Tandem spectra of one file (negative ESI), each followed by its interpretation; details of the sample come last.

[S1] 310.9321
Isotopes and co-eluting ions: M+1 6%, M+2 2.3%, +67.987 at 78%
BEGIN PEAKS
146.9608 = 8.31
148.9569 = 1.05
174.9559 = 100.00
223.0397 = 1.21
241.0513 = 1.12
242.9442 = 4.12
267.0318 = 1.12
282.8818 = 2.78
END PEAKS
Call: Reads as inorganic or metal-containing ion. (p = 0.80). RT 253 s. CE 25.

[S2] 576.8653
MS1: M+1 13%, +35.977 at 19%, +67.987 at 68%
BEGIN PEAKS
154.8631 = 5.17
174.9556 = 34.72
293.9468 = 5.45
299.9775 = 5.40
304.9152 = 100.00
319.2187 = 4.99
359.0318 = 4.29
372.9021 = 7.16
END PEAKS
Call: Reads as inorganic or metal-containing ion. (p = 0.80). RT 253 s. CE 25.

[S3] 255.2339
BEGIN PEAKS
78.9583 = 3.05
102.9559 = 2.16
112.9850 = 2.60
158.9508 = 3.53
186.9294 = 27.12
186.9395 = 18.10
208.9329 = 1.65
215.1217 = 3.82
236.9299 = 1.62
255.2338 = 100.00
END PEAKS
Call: Reads as inorganic or metal-containing ion. (p = 0.80) The spectrum may be mixed. RT 253 s. CE 25.

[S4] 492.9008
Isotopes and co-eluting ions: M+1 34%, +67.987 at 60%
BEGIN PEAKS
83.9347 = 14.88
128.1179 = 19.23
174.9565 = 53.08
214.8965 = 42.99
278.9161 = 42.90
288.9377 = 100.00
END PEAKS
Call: Reads as inorganic or metal-containing ion. (p = 0.80). RT 254 s. CE 25.

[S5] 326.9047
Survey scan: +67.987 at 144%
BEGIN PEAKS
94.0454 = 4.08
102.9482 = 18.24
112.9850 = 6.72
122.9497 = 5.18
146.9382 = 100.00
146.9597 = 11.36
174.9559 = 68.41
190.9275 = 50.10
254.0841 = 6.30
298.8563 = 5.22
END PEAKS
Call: Reads as inorganic or metal-containing ion. (p = 0.80). RT 254 s. CE 25.

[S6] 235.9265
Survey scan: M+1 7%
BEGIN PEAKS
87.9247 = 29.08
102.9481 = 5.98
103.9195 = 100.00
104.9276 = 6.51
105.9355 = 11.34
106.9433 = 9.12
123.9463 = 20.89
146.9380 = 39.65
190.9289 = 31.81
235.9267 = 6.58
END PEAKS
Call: Reads as inorganic or metal-containing ion. (p = 0.80). RT 254 s. CE 25.

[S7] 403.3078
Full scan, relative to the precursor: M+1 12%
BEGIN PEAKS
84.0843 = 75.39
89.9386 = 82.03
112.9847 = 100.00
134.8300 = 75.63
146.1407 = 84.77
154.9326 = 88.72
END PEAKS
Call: Best ion formula, uncertain: C22H43O6-. A better scan would help confirm this. Some main peaks are unassigned, so the spectrum may be mixed. RT 255 s. CE 25.

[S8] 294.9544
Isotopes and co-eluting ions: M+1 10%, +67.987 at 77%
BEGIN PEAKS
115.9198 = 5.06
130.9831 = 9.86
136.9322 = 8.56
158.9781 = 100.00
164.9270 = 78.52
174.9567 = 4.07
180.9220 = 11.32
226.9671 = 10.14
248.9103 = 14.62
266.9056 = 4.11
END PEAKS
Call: Reads as inorganic or metal-containing ion. (p = 0.80). RT 255 s. CE 25.

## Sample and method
Organism or sample type: Homo sapiens
Acquired on: ABI Sciex 6600 TripleTOF
Strain: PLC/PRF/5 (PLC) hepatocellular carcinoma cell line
Material: Cultured cells
Genotype: wild type
Sample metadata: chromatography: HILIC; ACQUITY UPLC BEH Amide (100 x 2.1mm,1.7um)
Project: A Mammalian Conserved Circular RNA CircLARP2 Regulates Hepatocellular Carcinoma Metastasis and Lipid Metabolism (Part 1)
